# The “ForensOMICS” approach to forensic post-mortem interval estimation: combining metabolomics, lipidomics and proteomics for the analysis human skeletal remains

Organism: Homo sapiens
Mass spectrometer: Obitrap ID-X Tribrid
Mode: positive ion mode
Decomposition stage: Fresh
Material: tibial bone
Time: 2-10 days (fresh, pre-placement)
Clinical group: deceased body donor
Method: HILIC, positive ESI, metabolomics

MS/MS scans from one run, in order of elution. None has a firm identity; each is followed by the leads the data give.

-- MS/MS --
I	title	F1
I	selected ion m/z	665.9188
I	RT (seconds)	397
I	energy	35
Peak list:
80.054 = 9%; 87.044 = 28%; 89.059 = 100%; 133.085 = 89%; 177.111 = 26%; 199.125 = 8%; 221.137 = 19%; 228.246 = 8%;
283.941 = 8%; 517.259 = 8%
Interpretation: Unassigned. The spectrum may be mixed.

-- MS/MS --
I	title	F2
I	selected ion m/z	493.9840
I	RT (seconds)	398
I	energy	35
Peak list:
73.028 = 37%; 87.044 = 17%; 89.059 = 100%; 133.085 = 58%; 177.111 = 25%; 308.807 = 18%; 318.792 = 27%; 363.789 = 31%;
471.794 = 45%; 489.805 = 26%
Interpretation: No annotation. The spectrum may be mixed.

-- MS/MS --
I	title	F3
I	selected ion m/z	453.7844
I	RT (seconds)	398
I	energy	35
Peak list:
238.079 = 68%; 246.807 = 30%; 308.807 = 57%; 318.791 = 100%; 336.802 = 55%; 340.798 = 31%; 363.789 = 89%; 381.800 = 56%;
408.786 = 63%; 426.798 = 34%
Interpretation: Reads as inorganic or metal-containing ion.

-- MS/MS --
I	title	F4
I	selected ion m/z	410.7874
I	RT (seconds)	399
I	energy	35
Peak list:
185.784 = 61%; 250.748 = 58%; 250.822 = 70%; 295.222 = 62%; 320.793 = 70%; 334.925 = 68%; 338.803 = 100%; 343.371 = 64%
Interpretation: Reads as inorganic or metal-containing ion.

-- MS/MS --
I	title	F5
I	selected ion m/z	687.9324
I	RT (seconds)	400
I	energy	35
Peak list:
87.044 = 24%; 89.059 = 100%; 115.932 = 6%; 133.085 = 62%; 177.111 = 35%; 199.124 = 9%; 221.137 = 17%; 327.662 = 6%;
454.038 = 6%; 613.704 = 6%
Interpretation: Not annotated. The spectrum may be mixed.

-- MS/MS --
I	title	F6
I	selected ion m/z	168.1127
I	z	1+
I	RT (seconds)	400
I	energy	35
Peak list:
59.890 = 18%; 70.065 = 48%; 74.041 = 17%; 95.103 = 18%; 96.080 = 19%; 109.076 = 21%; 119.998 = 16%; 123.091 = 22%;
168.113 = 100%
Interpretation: C8H14N3O+; most likely C8H13N3O as [M+H]+. No structure assigned.
Candidates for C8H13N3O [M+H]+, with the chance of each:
1-(1-cyanoethyl)pyrrolidine-2-carboxamide, CC(C#N)N1CCCC1C(N)=O: 0.12
not listed: 0.88
Peak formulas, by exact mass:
70.065: C4H8N+
96.080: C6H10N+
109.076: C6H9N2+
123.091: C7H11N2+
168.113: C8H14N3O+ (precursor)

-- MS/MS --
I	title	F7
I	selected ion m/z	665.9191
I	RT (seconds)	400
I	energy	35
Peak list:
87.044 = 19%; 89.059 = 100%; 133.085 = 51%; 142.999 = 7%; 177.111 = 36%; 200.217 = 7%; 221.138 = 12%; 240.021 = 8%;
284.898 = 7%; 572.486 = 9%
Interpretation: Unknown. The spectrum may be mixed.

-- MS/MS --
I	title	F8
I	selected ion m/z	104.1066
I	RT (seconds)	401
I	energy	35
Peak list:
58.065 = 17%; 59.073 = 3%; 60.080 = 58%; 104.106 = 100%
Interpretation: [M]+ of C5H14NO; best candidate, uncertain: Choline, C[N+](C)(C)CCO. Likely class: Organonitrogen compounds.
Candidates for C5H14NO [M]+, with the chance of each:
Choline, C[N+](C)(C)CCO: 0.58
not listed: 0.42
Peak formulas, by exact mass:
58.065: C3H8N+
60.080: C3H10N+
104.106: C5H14NO+ (precursor)

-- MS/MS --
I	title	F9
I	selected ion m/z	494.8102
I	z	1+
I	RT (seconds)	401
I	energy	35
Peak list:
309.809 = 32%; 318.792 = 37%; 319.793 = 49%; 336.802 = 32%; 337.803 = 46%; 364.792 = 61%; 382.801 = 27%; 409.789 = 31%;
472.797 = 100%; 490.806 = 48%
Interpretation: Reads as inorganic or metal-containing ion.

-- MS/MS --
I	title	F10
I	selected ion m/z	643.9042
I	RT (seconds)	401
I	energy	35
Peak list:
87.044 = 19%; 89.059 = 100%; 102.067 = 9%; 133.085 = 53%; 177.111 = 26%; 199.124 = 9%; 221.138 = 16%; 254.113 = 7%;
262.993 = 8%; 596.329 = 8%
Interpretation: Unassigned. The spectrum may be mixed.

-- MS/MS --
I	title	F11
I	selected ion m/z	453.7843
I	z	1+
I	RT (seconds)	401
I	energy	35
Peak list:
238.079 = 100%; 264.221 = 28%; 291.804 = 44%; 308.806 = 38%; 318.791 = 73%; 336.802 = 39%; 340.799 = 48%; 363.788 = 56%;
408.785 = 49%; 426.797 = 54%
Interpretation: Reads as inorganic or metal-containing ion.

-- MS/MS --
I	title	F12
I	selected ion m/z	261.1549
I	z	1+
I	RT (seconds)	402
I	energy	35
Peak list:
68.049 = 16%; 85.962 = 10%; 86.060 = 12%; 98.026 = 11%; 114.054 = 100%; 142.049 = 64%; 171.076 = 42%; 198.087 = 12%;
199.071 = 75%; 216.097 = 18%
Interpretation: Tentative composition C10H21N4O4+. Likely class: Carboxylic acids and derivatives.
Peak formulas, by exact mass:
68.049: C4H6N+
86.060: C4H8NO+
114.054: C5H8NO2+
142.049: C6H8NO3+
171.076: C7H11N2O3+
198.087: C8H12N3O3+
216.097: C8H14N3O4+

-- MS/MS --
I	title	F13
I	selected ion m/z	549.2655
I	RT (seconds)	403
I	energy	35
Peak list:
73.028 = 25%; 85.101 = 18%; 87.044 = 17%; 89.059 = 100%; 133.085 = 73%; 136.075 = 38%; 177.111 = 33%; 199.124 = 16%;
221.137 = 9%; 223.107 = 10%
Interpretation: Tentative composition C25H37N6O8+. The spectrum may be mixed.
Peak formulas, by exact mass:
73.028: C3H5O2+
85.101: C6H13+
87.044: C4H7O2+
89.059: C4H9O2+
133.085: C6H13O3+
136.075: C8H10NO+
177.111: C8H17O4+
221.137: C10H21O5+
223.107: C11H15N2O3+

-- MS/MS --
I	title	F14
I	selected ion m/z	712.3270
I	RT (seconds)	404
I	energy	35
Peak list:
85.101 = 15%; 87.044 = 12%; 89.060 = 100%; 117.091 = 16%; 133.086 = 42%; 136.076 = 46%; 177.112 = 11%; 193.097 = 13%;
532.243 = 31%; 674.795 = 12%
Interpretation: C34H46N7O10+; most likely C34H45N7O10 as [M+H]+. No structure assigned. This scan alone may not settle the call. The spectrum may be mixed.
Peak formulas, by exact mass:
85.101: C6H13+
87.044: C4H7O2+
117.091: C6H13O2+
193.097: C10H13N2O2+

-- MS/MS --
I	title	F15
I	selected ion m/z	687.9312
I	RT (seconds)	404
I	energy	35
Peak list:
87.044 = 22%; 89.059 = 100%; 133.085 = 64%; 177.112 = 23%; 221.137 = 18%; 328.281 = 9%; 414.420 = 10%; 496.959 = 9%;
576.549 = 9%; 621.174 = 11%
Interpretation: No annotation. The spectrum may be mixed.

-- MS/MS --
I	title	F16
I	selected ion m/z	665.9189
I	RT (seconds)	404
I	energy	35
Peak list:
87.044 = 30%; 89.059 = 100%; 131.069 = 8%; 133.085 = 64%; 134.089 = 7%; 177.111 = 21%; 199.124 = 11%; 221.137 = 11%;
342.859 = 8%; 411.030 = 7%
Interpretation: Unassigned. The spectrum may be mixed.

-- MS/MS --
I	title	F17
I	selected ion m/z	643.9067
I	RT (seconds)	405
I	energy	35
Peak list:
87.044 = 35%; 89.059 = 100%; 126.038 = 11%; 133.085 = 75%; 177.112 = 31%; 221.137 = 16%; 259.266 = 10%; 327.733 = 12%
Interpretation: Not annotated. The spectrum may be mixed.

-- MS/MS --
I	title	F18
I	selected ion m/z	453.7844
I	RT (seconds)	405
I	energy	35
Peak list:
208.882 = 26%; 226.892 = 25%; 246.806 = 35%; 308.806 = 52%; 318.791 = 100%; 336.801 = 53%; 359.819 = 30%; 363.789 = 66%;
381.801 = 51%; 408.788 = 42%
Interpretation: Reads as inorganic or metal-containing ion.

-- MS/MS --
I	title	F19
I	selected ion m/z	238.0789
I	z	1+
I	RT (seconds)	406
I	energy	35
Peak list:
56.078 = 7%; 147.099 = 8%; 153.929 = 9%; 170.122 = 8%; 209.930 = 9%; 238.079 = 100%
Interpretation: Composition C8H13N3NaO4+; not identified further. This ion alone may not settle the call.

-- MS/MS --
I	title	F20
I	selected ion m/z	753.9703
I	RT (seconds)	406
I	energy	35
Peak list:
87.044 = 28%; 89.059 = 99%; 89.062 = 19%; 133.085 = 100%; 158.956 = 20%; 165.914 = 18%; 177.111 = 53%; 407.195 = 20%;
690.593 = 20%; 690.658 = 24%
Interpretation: Unknown. The spectrum may be mixed.

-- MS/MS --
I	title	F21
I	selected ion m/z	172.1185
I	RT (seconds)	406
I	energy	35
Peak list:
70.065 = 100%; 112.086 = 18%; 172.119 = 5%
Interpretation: C6H14N5O+; most likely C6H13N5O as [M+H]+. No structure assigned.
Peak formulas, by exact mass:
70.065: C4H8N+
112.086: C5H10N3+
172.119: C6H14N5O+ (precursor)

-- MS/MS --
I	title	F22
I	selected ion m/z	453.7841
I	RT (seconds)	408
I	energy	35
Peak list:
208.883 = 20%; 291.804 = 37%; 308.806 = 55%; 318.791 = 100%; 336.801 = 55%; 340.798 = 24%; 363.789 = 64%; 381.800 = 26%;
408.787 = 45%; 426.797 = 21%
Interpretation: Reads as inorganic or metal-containing ion.

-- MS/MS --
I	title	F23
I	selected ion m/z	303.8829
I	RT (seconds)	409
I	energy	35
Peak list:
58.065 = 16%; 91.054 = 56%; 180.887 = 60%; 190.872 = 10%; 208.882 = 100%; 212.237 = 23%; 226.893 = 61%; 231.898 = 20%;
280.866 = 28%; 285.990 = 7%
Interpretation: Reads as inorganic or metal-containing ion.

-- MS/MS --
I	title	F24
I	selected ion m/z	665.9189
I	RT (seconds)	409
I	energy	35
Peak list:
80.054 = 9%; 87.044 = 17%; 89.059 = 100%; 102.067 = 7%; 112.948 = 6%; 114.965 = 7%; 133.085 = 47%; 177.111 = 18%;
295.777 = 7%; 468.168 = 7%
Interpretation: Not annotated. The spectrum may be mixed.

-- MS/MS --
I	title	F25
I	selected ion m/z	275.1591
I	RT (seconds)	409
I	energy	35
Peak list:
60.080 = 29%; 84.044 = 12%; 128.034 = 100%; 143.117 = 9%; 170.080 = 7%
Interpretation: Tentative composition C12H23N2O5+.
Peak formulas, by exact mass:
60.080: C3H10N+
84.044: C4H6NO+
128.034: C5H6NO3+
143.117: C7H15N2O+
170.080: C8H12NO3+

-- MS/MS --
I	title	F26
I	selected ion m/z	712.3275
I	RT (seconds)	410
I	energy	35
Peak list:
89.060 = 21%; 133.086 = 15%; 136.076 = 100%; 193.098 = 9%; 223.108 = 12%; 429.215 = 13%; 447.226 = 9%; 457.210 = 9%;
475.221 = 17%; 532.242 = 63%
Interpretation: Tentative composition C34H46N7O10+.
Peak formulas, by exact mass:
136.076: C8H10NO+
223.108: C14H13N3+•
429.215: C27H29N2O3+
447.226: C27H31N2O4+
457.210: C28H29N2O4+
475.221: C28H31N2O5+

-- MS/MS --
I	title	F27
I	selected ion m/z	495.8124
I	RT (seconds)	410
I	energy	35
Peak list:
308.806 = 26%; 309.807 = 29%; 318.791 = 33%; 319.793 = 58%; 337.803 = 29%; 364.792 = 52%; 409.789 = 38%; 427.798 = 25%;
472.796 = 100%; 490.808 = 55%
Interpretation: Reads as inorganic or metal-containing ion. The spectrum may be mixed.

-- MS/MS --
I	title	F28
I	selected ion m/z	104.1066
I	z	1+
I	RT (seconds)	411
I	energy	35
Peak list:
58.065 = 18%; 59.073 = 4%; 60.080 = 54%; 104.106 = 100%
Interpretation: [M]+ of C5H14NO; best candidate, uncertain: Choline, C[N+](C)(C)CCO.
Candidates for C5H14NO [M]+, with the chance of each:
Choline, C[N+](C)(C)CCO: 0.58
not listed: 0.42
Peak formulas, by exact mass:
58.065: C3H8N+
60.080: C3H10N+
104.106: C5H14NO+ (precursor)

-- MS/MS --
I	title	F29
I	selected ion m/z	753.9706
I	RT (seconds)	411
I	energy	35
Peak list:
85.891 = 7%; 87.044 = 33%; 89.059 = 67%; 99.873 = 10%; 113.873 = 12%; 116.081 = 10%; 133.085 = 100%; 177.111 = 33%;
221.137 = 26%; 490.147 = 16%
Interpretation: Unknown. The spectrum may be mixed.

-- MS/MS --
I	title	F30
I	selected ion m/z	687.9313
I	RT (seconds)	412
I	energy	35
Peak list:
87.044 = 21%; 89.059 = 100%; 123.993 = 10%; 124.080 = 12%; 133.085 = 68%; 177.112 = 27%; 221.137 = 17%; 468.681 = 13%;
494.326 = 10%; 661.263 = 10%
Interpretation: Not annotated. The spectrum may be mixed.
